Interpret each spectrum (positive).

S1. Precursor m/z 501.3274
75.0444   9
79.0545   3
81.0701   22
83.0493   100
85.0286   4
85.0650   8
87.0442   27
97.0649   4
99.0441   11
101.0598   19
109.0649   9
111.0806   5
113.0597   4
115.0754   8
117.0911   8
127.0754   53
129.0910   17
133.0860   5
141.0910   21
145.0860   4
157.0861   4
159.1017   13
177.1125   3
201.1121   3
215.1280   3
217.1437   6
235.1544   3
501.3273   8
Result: Best ion formula, uncertain: C23H49O11+. Another ion of the same compound would help confirm this. (p = 0.79). Retention time: 5.4 min.
Fragment ions: 75.0444 C3H7O2+ | 81.0701 C6H9+ | 83.0493 C5H7O+ | 85.0650 C5H9O+ | 87.0442 C4H7O2+ | 97.0649 C6H9O+ | 99.0441 C5H7O2+ | 101.0598 C5H9O2+ | 109.0649 C7H9O+ | 111.0806 C7H11O+ | 115.0754 C6H11O2+ | 117.0911 C6H13O2+ | 127.0754 C7H11O2+ | 129.0910 C7H13O2+ | 133.0860 C6H13O3+ | 141.0910 C8H13O2+ | 157.0861 C8H13O3+ | 159.1017 C8H15O3+ | 217.1437 C11H21O4+ | 501.3273 precursor

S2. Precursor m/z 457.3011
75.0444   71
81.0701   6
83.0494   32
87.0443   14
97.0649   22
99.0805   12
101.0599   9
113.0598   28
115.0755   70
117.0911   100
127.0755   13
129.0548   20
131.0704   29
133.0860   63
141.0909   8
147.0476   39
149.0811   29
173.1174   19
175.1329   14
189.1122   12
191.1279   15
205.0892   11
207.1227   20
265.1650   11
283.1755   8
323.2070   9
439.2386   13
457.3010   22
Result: Ion C21H45O10+, likely [M+H]+ of C21H44O10; structure open. (p = 0.89). Retention time: 5.3 min.
Fragment ions: 75.0444 C3H7O2+ | 81.0701 C6H9+ | 83.0494 C5H7O+ | 87.0443 C4H7O2+ | 97.0649 C6H9O+ | 99.0805 C6H11O+ | 101.0599 C5H9O2+ | 113.0598 C6H9O2+ | 115.0755 C6H11O2+ | 117.0911 C6H13O2+ | 127.0755 C7H11O2+ | 129.0548 C6H9O3+ | 131.0704 C6H11O3+ | 133.0860 C6H13O3+ | 141.0909 C8H13O2+ | 149.0811 C6H13O4+ | 173.1174 C9H17O3+ | 175.1329 C9H19O3+ | 189.1122 C9H17O4+ | 191.1279 C9H19O4+ | 207.1227 C9H19O5+ | 265.1650 C12H25O6+ | 283.1755 C12H27O7+ | 323.2070 C15H31O7+ | 457.3010 precursor

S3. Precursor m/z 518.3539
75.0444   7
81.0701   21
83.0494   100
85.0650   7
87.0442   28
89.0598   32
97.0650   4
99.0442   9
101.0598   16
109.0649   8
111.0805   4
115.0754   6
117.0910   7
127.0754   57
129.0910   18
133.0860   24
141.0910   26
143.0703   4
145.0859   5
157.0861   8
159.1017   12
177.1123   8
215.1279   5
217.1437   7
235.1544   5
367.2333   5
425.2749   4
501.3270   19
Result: Ion C23H52NO11+, likely [M+NH4]+ of C23H48O11; structure open. (p = 0.80). Retention time: 5.3 min.
Fragment ions: 75.0444 C3H7O2+ | 81.0701 C6H9+ | 83.0494 C5H7O+ | 85.0650 C5H9O+ | 87.0442 C4H7O2+ | 89.0598 C4H9O2+ | 97.0650 C6H9O+ | 99.0442 C5H7O2+ | 101.0598 C5H9O2+ | 109.0649 C7H9O+ | 111.0805 C7H11O+ | 115.0754 C6H11O2+ | 117.0910 C6H13O2+ | 127.0754 C7H11O2+ | 129.0910 C7H13O2+ | 133.0860 C6H13O3+ | 141.0910 C8H13O2+ | 143.0703 C7H11O3+ | 145.0859 C7H13O3+ | 157.0861 C8H13O3+ | 159.1017 C8H15O3+ | 177.1123 C8H17O4+ | 215.1279 C11H19O4+ | 217.1437 C11H21O4+ | 235.1544 C11H23O5+ | 425.2749 C20H41O9+ (C3H11NO2 lost) | 501.3270 C23H49O11+ (NH3 lost)

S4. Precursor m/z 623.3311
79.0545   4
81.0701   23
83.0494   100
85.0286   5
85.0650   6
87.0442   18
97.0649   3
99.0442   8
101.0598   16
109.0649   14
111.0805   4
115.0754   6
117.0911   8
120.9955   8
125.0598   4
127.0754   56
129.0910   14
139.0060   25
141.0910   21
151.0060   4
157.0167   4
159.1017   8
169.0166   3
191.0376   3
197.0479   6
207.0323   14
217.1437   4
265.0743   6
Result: Low-mass fragments fit 159.1017 C8H15O3+, 141.0910 C8H13O2+, 129.0910 C7H13O2+, 127.0754 C7H11O2+, 117.0911 C6H13O2+, 115.0754 C6H11O2+, 109.0649 C7H9O+, 101.0598 C5H9O2+, 99.0442 C5H7O2+, 87.0442 C4H7O2+, 85.0650 C5H9O+, 85.0286 C4H5O2+, 83.0494 C5H7O+, 81.0701 C6H9+. No confident formula. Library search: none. Retention time: 5.4 min.

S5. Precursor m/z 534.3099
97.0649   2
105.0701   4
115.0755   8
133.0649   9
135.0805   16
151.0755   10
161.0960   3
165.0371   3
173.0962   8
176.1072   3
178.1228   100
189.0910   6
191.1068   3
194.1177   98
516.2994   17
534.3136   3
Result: Precursor loses H2O to 516.2994. Formula candidates: C26H48NO8S+ 0.88; C28H45N3O5P+ 0.09. Top candidate: [M+H]+ of C26H47NO8S. If C26H48NO8S+: main product ions: 516.2994 C26H46NO7S+, 194.1177 C11H16NO2+, 189.0910 C12H13O2+, 178.1228 C11H16NO+, 173.0962 C12H13O+, 151.0755 C9H11O2+, 135.0805 C9H11O+, 133.0649 C9H9O+, 115.0755 C6H11O2+, 105.0701 C8H9+. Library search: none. Retention time: 5.3 min.

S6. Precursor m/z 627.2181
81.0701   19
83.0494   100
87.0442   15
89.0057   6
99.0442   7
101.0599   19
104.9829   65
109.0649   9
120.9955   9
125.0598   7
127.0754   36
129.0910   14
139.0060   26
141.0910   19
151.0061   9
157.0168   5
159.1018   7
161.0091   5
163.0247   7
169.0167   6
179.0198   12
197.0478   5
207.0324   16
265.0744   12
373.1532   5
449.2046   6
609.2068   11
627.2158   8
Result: Precursor loses H2O to 609.2068. Low-mass fragments fit 159.1018 C8H15O3+, 141.0910 C8H13O2+, 129.0910 C7H13O2+, 127.0754 C7H11O2+, 125.0598 C7H9O2+, 109.0649 C7H9O+, 101.0599 C5H9O2+, 99.0442 C5H7O2+, 87.0442 C4H7O2+, 83.0494 C5H7O+, 81.0701 C6H9+. No confident formula. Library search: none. Retention time: 5.2 min.

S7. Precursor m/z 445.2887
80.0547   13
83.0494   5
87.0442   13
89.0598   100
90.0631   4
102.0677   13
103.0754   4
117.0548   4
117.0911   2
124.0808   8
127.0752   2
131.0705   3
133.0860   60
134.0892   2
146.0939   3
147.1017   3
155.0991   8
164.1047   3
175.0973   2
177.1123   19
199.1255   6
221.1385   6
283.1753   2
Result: Low-mass fragments fit 133.0860 C6H13O3+, 89.0598 C4H9O2+, 87.0442 C4H7O2+, 83.0494 C5H7O+. No confident formula. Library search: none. Retention time: 5.3 min.

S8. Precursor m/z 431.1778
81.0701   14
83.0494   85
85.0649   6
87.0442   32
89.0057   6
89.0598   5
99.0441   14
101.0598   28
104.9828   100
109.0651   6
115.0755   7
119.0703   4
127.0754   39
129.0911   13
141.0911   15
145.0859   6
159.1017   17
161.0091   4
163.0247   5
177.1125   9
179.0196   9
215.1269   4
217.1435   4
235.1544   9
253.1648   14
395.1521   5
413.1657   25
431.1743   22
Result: Precursor loses H2O to 413.1657. Low-mass fragments fit 159.1017 C8H15O3+, 145.0859 C7H13O3+, 141.0911 C8H13O2+, 129.0911 C7H13O2+, 127.0754 C7H11O2+, 115.0755 C6H11O2+, 109.0651 C7H9O+, 101.0598 C5H9O2+, 99.0441 C5H7O2+, 87.0442 C4H7O2+, 85.0649 C5H9O+, 83.0494 C5H7O+, 81.0701 C6H9+. No confident formula. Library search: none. Retention time: 5.1 min.

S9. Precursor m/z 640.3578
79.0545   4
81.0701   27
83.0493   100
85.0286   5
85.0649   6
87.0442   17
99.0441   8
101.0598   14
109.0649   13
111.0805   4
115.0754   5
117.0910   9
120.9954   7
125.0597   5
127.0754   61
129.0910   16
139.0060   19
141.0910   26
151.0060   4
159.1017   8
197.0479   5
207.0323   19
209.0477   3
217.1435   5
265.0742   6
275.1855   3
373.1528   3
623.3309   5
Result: Best ion formula, uncertain: C26H58NO14S+. (p = 0.61). Retention time: 5.3 min.
Fragment ions: 81.0701 C6H9+ | 83.0493 C5H7O+ | 85.0286 C4H5O2+ | 85.0649 C5H9O+ | 87.0442 C4H7O2+ | 99.0441 C5H7O2+ | 101.0598 C5H9O2+ | 109.0649 C7H9O+ | 115.0754 C6H11O2+ | 117.0910 C6H13O2+ | 120.9954 C3H5O3S+ | 125.0597 C7H9O2+ | 127.0754 C7H11O2+ | 129.0910 C7H13O2+ | 139.0060 C3H7O4S+ | 141.0910 C8H13O2+ | 159.1017 C8H15O3+ | 197.0479 C6H13O5S+ | 207.0323 C7H11O5S+ | 217.1435 C11H21O4+ | 265.0742 C10H17O6S+ | 623.3309 C26H55O14S+ (NH3 lost)

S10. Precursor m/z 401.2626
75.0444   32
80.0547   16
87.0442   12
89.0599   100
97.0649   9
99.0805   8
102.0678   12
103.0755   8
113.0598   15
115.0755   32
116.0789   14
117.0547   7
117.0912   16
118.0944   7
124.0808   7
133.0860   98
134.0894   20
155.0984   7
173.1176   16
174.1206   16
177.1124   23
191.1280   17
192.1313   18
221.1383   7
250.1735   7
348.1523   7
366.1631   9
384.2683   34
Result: Low-mass fragments fit 173.1176 C9H17O3+, 133.0860 C6H13O3+, 117.0912 C6H13O2+, 117.0547 C5H9O3+, 115.0755 C6H11O2+, 113.0598 C6H9O2+, 103.0755 C5H11O2+, 99.0805 C6H11O+, 97.0649 C6H9O+, 89.0599 C4H9O2+, 87.0442 C4H7O2+, 75.0444 C3H7O2+. No confident formula. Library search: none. Retention time: 5.1 min.

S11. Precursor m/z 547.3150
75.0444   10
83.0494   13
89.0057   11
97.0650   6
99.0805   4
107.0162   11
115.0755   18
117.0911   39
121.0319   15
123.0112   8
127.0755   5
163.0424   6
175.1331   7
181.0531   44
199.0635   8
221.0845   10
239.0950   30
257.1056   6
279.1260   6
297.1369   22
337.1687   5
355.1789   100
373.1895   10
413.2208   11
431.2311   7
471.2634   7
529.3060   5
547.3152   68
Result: Low-mass fragments fit 117.0911 C6H13O2+, 115.0755 C6H11O2+, 97.0650 C6H9O+, 83.0494 C5H7O+, 75.0444 C3H7O2+. Formula candidates: C24H51O11S+ 0.15. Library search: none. Retention time: 5.3 min.

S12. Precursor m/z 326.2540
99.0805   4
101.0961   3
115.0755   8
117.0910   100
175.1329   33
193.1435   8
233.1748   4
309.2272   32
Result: [M+NH4]+ of C15H32O6; a weak lead is PPG (5), CC(O)COC(C)COC(C)COC(C)COC(C)CO or something close to it. Class: Organooxygen compounds. (p = 0.57). Retention time: 5.4 min.
Ranked candidates for C15H32O6 [M+NH4]+: PPG (5), CC(O)COC(C)COC(C)COC(C)COC(C)CO (33%) | OCCCOCCCOCCCOCCCOCCCO (22%) | CC(O)COCC(C)OCC(C)OCC(C)OCC(C)O (in silico) (6%) | CC(O)COC(C)COCC(C)OCC(C)OCC(C)O (4%) | CC(O)COCC(C)OC(C)COCC(C)OC(C)CO (3%) | something else (32%)
Fragment ions: 99.0805 C6H11O+ | 115.0755 C6H11O2+ | 117.0910 C6H13O2+ | 175.1329 C9H19O3+ | 193.1435 C9H21O4+ | 309.2272 C15H33O6+ (NH3 lost)

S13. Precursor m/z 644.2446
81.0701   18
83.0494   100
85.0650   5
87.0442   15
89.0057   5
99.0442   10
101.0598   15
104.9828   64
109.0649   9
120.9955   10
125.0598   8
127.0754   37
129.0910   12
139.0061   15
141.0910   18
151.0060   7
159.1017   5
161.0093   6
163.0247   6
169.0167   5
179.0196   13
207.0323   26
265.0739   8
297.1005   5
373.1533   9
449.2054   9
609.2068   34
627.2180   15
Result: Precursor loses NH3 to 627.2180, H2O + NH3 to 609.2068. Low-mass fragments fit 141.0910 C8H13O2+, 129.0910 C7H13O2+, 127.0754 C7H11O2+, 125.0598 C7H9O2+, 109.0649 C7H9O+, 101.0598 C5H9O2+, 99.0442 C5H7O2+, 87.0442 C4H7O2+, 83.0494 C5H7O+, 81.0701 C6H9+. No confident formula. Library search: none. Retention time: 5.1 min.

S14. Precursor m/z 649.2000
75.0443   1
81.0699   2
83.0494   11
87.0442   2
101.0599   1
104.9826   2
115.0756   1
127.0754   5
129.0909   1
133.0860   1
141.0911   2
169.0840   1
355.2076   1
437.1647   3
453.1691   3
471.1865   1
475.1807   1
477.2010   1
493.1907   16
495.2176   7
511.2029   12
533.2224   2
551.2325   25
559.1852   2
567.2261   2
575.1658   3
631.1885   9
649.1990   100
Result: Precursor loses H2O to 631.1885. Low-mass fragments fit 141.0911 C8H13O2+, 127.0754 C7H11O2+, 115.0756 C6H11O2+, 87.0442 C4H7O2+, 83.0494 C5H7O+, 81.0699 C6H9+, 75.0443 C3H7O2+. No confident formula. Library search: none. Retention time: 5.1 min.

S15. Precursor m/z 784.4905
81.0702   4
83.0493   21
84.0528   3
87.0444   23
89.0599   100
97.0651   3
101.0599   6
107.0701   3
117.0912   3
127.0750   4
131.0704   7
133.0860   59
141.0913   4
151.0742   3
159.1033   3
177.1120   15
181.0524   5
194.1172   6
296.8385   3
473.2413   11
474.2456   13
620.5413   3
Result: [M+NH4]+ of C34H70O18, probably HO-PEG17-OH, OCCOCCOCCOCCOCCOCCOCCOCCOCCOCCOCCOCCOCCOCCOCCOCCOCCO. (p = 0.84). Retention time: 5.1 min.
Ranked candidates for C34H70O18 [M+NH4]+: HO-PEG17-OH, OCCOCCOCCOCCOCCOCCOCCOCCOCCOCCOCCOCCOCCOCCOCCOCCOCCO (84%) | something else (16%)
Fragment ions: 83.0493 C5H7O+ | 87.0444 C4H7O2+ | 89.0599 C4H9O2+ from *CCOCCO | 101.0599 C5H9O2+ | 131.0704 C6H11O3+ | 133.0860 C6H13O3+ from *CCOCCOCCO | 141.0913 C8H13O2+ | 177.1120 C8H17O4+ from *CCOCCOCCOCCO | 194.1172 C11H16NO2+

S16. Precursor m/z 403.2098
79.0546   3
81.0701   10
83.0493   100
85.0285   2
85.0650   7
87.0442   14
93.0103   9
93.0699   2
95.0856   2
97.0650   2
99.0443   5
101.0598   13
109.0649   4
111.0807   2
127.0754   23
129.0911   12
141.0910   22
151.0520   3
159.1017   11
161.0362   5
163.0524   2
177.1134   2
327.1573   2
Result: Best ion formula, uncertain: C17H36ClO8+. (p = 0.61). Retention time: 5.4 min.
Ranked candidates for C17H35ClO8 [M+H]+: CC(O)COCC(COCC(C)O)(COCC(C)O)COCC(O)CCl (in silico) (10%) | something else (90%)
Fragment ions: 81.0701 C6H9+ | 83.0493 C5H7O+ | 85.0650 C5H9O+ | 87.0442 C4H7O2+ | 93.0103 C3H6ClO+ | 99.0443 C5H7O2+ | 101.0598 C5H9O2+ | 127.0754 C7H11O2+ | 129.0911 C7H13O2+ | 141.0910 C8H13O2+ | 159.1017 C8H15O3+ | 161.0362 C7H10ClO2+

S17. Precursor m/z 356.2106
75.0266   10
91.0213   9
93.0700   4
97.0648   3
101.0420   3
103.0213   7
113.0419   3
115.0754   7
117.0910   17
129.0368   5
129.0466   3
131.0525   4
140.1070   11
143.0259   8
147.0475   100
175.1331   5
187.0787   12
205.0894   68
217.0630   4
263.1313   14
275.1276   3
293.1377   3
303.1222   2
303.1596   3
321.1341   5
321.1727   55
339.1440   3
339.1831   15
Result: Ion C15H34NO6S+, likely [M+NH4]+ of C15H30O6S; structure open. (p = 0.81). Retention time: 5.3 min.
Fragment ions: 75.0266 C3H7S+ | 91.0213 C3H7OS+ | 93.0700 C7H9+ | 103.0213 C4H7OS+ | 115.0754 C6H11O2+ | 117.0910 C6H13O2+ | 129.0368 C6H9OS+ | 131.0525 C6H11OS+ | 147.0475 C6H11O2S+ | 175.1331 C9H19O3+ | 187.0787 C9H15O2S+ | 263.1313 C12H23O4S+ (C3H11NO2 lost) | 321.1727 C15H29O5S+ (H2O + NH3 lost) | 339.1831 C15H31O6S+ (NH3 lost)

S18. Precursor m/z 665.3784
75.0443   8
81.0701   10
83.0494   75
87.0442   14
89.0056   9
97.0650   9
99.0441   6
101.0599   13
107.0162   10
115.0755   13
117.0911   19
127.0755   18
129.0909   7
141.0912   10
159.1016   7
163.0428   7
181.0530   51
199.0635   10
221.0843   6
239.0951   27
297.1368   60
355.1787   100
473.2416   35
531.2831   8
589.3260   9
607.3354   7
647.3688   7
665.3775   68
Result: Low-mass fragments fit 159.1016 C8H15O3+, 141.0912 C8H13O2+, 129.0909 C7H13O2+, 127.0755 C7H11O2+, 117.0911 C6H13O2+, 115.0755 C6H11O2+, 101.0599 C5H9O2+, 99.0441 C5H7O2+, 97.0650 C6H9O+, 87.0442 C4H7O2+, 83.0494 C5H7O+, 81.0701 C6H9+, 75.0443 C3H7O2+. Formula candidates: C29H61O14S+ 0.15. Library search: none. Retention time: 5.2 min.

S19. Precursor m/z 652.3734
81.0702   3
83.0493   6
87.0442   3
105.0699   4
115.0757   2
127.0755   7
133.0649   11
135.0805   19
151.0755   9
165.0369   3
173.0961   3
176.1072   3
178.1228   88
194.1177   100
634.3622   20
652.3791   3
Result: Precursor loses H2O to 634.3622. Low-mass fragments fit 151.0755 C9H11O2+, 135.0805 C9H11O+, 127.0755 C7H11O2+, 83.0493 C5H7O+. Formula candidates: C31H58NO11S+ 0.25. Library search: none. Retention time: 5.2 min.

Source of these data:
Source given for the study: environmental samples
Acquired on: Q Exactive
Preparation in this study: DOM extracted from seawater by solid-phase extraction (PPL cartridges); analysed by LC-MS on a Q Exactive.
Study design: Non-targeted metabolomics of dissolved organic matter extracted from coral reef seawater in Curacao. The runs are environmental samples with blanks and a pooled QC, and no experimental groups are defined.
Method: Q Exactive LC-MS
Extract: solid-phase extraction (PPL)
Material: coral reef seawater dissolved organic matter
Setting: coral reef
Title: DOM - Curacao Coral Reef
MassIVE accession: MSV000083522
